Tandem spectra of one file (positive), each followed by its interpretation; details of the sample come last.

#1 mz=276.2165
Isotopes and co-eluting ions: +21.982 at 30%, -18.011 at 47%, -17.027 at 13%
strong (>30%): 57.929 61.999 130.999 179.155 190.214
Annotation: Ion formula probably C14H30NO4+. Some main peaks are unassigned, so the spectrum may be mixed. Eluted at 50 s. Energy setting: 50.

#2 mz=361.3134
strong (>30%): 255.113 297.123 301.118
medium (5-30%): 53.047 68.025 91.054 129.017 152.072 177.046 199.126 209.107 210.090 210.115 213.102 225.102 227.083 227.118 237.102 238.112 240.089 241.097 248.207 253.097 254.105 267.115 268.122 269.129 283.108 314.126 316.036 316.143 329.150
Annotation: Ion formula probably C20H42NO4+. What was isolated is the M+1 isotope of that ion. The spectrum may be mixed. Eluted at 50 s. Energy setting: 50.

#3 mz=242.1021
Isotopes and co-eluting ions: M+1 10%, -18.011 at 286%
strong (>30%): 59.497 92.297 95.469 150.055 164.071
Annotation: Composition C11H16NO5+; not identified further. Eluted at 54 s. Energy setting: 50.
Peak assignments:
- 150.055 C8H8NO2+ (loss of C3H8O3)
- 164.071 C9H10NO2+ (loss of C2H6O3)

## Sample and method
Instrument: Thermo Orbitrap Exploris 240
Sample: run type: pooled QC; chromatography: HILIC; Atlantis Premier BEH Z-HILIC (100 x 2.1mm, 1.7um); material: Red blood cells
Title: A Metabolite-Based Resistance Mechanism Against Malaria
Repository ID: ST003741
